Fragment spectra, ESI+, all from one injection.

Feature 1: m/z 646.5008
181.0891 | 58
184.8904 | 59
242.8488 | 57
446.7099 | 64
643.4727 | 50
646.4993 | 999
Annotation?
Reads as inorganic or metal-containing ion. Confidence 0.65. Elutes at 9.9 min.

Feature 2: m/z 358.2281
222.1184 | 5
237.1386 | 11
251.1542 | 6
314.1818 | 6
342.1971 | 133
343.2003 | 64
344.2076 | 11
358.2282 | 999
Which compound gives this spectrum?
Tentatively CNc1ccc(C(=C2C=CC(=[N+](C)C)C=C2)c2ccc(N(C)C)cc2)cc1 (C24H28N3, [M]+). Likely class: Benzene and substituted derivatives. Confidence 0.60. Elutes at 6.1 min.
Annotated peaks: 358.2282: C24H28N3+ (precursor) | 342.1971: C23H24N3+ (CH4 lost) | 251.1542: C17H19N2+ | 237.1386: C16H17N2+
Chance of each structure for C24H28N3 [M]+: CNc1ccc(C(=C2C=CC(=[N+](C)C)C=C2)c2ccc(N(C)C)cc2)cc1 60% | not listed 40%

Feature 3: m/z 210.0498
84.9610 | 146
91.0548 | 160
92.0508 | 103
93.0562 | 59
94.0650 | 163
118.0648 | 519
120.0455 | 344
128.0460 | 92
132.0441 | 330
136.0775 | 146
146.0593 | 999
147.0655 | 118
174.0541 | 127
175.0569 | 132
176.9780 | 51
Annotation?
No formula scored well. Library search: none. Elutes at 0.6 min.

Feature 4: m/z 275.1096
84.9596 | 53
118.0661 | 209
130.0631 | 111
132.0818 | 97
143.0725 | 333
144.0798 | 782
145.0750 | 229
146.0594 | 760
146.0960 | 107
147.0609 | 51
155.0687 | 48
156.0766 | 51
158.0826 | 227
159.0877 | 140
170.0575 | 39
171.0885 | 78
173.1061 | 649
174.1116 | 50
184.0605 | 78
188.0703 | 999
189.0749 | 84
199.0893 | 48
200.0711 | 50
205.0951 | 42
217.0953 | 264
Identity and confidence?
Small ions: 156.0766 C6H10N3O2+, 145.0750 C9H9N2+. No formula scored well. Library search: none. Elutes at 1.1 min.

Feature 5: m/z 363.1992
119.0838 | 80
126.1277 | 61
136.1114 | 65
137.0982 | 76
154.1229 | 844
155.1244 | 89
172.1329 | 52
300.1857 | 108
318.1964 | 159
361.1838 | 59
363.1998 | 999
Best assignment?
Small ions: 172.1329 C9H18NO2+, 154.1229 C9H16NO+, 136.1114 C9H14N+, 126.1277 C8H16N+. No formula scored well. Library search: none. Elutes at 3.5 min.

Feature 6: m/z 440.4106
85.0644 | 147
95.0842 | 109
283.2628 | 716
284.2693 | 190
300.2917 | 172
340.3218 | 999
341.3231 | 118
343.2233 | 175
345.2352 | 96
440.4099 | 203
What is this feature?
Ion C27H54NO3+, likely [M+H]+ of C27H53NO3; structure open. Confidence 0.87. Elutes at 7.8 min.
Annotated peaks: 440.4099: C27H54NO3+ (precursor) | 340.3218: C21H42NO2+ | 283.2628: C18H35O2+ | 85.0644: C5H9O+
Chance of each structure for C27H53NO3 [M+H]+: CCCCCCCCCCCCCCCC(=O)OCCN1C(C)(C)CC(O)CC1(C)C (in silico) 22% | not listed 78%

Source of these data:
Source: Homo sapiens
Instrument: maXis
Preparation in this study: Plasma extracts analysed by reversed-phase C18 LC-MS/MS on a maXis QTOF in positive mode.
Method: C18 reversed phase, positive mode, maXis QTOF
Material: blood plasma
Title: ONR - Human-Plasma - QTOF
